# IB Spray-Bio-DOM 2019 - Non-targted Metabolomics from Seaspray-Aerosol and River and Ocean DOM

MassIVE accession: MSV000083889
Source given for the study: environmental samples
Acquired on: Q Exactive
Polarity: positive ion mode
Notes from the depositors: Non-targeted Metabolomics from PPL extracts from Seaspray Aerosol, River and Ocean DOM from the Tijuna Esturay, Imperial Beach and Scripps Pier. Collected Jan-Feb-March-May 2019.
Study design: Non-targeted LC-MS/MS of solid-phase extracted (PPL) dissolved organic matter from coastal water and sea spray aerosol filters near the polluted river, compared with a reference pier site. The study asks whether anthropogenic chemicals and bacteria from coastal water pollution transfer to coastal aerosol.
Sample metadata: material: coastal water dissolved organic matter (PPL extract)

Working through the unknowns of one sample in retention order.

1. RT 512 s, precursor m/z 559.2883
strong (>30%): 117.091 [C6H13O2+] 559.288 [precursor]
medium (5-30%): 99.081 [C6H11O+] 115.076 [C6H11O2+] 118.094 175.133 [C9H19O3+] 176.137 233.175 [C12H25O4+] 234.179
weak (<5%): 101.096 [C6H13O+] 116.079
Interpretation: Likely formula C29H44O9 ([M+Na]+, ion C29H44NaO9+). Another ion of the same compound would help confirm this.

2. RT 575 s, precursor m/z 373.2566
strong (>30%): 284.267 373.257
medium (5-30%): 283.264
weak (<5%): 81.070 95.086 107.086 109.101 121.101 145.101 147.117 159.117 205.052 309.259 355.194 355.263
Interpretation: Fragments with one fitting formula: 145.101 C11H13+, 107.086 C8H11+, 95.086 C7H11+, 81.070 C6H9+. No confident formula. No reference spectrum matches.

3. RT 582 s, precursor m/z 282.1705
strong (>30%): 205.123 [C13H17O2+] 233.118 [C14H17O3+]
medium (5-30%): 145.101 [C11H13+] 173.097 [C12H13O+] 177.091 [C11H13O2+] 250.123
Interpretation: Tentatively COC(=O)C(C)Cc1ccc(C(C)C(=O)OC)cc1 (C15H20O4, [M+NH4]+).
Candidates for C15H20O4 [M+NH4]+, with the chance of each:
- COC(=O)C(C)Cc1ccc(C(C)C(=O)OC)cc1, p=52%
- other, p=48%

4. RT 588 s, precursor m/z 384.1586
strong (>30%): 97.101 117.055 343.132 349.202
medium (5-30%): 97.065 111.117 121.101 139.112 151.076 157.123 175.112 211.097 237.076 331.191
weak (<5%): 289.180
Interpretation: Fragments with one fitting formula: 157.123 C9H17O2+, 151.076 C9H11O2+, 139.112 C9H15O+, 121.101 C9H13+, 117.055 C5H9O3+, 111.117 C8H15+, 97.101 C7H13+, 97.065 C6H9O+. No confident formula. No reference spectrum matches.

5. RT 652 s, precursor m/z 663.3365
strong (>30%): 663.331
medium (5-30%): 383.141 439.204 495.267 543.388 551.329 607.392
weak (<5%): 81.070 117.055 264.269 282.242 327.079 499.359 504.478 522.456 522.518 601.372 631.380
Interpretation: Fragments with one fitting formula: 117.055 C5H9O3+, 81.070 C6H9+. No confident formula. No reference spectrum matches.

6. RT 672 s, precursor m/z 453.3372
strong (>30%): 81.070 [C6H9+] 89.060 93.070 [C7H9+] 95.086 [C7H11+] 105.070 [C8H9+] 107.086 [C8H11+] 109.101 [C8H13+] 119.086 [C9H11+] 121.101 [C9H13+] 133.101 [C10H13+] 135.117 [C10H15+] 145.102 [C11H13+] 147.117 [C11H15+] 149.096 [C10H13O+] 157.102 [C12H13+] 159.117 [C12H15+] 435.331 453.336 [precursor]
Interpretation: Likely formula C30H44O3 ([M+H]+, ion C30H45O3+). Class: Prenol lipids.

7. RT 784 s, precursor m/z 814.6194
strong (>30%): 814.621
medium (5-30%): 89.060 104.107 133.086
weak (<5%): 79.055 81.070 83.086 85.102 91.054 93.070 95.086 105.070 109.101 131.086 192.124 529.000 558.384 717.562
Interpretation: Fragments with one fitting formula: 133.086 C6H13O3+, 131.086 C10H11+, 109.101 C8H13+, 105.070 C8H9+, 104.107 C5H14NO+, 95.086 C7H11+, 93.070 C7H9+, 91.054 C7H7+, 89.060 C4H9O2+, 85.102 C6H13+, 83.086 C6H11+, 81.070 C6H9+, 79.055 C6H7+. No confident formula. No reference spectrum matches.
